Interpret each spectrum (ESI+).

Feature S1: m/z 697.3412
strong (>30%): 695.363 697.341 [C33H54NaO14+ precursor]
medium (5-30%): 89.060 [C4H9O2+] 133.086 133.102 159.119 199.142 221.140 457.260 517.284 [C22H45O13+] 575.323 577.293 635.340 [C32H52NaO11+ (CH2O3 lost)] 637.321 638.324
weak (<5%): 87.043 [C4H7O2+] 124.081 149.134 171.139 177.111 [C8H17O4+] 185.139 395.261 [C19H39O8+] 455.277 [C26H40NaO5+] 458.264 515.289 636.353 693.955 694.776
Annotation: Ion formula probably C33H54NaO14+. A better scan would help confirm this. RT 6.1 min.

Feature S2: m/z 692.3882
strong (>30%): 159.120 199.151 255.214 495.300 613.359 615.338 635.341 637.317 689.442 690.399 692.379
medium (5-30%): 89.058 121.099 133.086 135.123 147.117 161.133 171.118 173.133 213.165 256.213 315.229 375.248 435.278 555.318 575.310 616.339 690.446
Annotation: Ion formula probably C33H58NO14+. A better scan would help confirm this. RT 6.1 min.

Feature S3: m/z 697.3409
strong (>30%): 695.362 697.343 [C33H54NaO14+ precursor]
medium (5-30%): 171.138 [C10H19O2+] 177.114 517.273 [C27H42NaO8+] 577.300 635.335 [C32H52NaO11+ (CH2O3 lost)] 637.317 [C31H50NaO12+ (C2H4O2 lost)] 695.112
weak (<5%): 89.060 [C4H9O2+] 121.102 133.085 157.099 185.116 [C10H17O3+] 255.212 [C19H27+] 291.233 [C19H31O2+] 397.230 455.276 [C26H40NaO5+] 457.261 [C20H41O11+] 518.288 575.308 [C28H47O12+] 578.297 638.327 693.342 694.369 694.769 695.294 695.437
Annotation: Ion formula probably C33H54NaO14+. A better scan would help confirm this. RT 6.1 min.

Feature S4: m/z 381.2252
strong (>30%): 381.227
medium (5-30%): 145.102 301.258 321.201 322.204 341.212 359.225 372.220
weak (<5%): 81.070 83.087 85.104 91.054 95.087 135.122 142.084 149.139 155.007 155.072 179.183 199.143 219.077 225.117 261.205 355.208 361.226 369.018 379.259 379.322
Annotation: Ion formula probably C19H34NaO6+. RT 6.1 min.

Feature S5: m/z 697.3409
strong (>30%): 697.340 [C33H54NaO14+ precursor]
medium (5-30%): 89.059 [C4H9O2+] 133.085 177.110 457.257 [C25H38NaO6+] 517.275 [C27H42NaO8+] 577.302 [C31H45O10+] 637.320 638.322 [C31H51NaO12+•] 694.772 695.107 695.359 695.441
weak (<5%): 85.100 87.044 [C4H7O2+] 144.078 159.117 [C12H15+] 247.206 [C17H27O+] 255.215 291.231 [C19H31O2+] 397.235 [C23H34NaO4+] 398.243 [C23H35NaO4+•] 407.211 575.311 578.302 [C29H47NaO10+•] 635.343 [C32H52NaO11+ (CH2O3 lost)] 689.102 695.773
Annotation: Ion formula probably C33H54NaO14+. A better scan would help confirm this. RT 6.2 min.

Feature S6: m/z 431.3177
strong (>30%): 271.205 [C19H27O+] 413.306 [C27H41O3+ (H2O lost)] 431.314
medium (5-30%): 105.069 [C8H9+] 121.098 145.102 147.118 157.102 158.105 159.112 160.116 161.129 173.133 [C13H17+] 175.111 [C12H15O+] 177.166 189.037 213.166 223.143 225.164 [C17H21+] 253.193 [C19H25+] 255.210 [C19H27+] 272.213 [C19H28O+•] 295.227 [C18H31O3+] 301.258 355.245 395.297 423.198 429.308
Annotation: Ion formula probably C27H43O4+. RT 6.1 min.

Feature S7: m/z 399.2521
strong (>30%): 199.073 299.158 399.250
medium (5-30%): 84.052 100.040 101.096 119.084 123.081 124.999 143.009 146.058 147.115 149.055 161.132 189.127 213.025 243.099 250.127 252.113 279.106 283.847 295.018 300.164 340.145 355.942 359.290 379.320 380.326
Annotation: Ion formula probably C18H40O7P+. RT 6.2 min.

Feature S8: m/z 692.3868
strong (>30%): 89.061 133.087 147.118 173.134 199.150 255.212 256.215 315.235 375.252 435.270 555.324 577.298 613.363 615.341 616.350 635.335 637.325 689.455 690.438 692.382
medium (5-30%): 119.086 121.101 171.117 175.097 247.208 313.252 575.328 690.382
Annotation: Ion formula probably C33H58NO14+. A better scan would help confirm this. RT 6.1 min.

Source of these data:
Sample origin: Homo sapiens
Acquired on: maXis
Study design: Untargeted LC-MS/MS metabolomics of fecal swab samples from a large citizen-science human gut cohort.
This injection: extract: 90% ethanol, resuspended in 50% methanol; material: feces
Study: AmericanGut3K dataset
Accession: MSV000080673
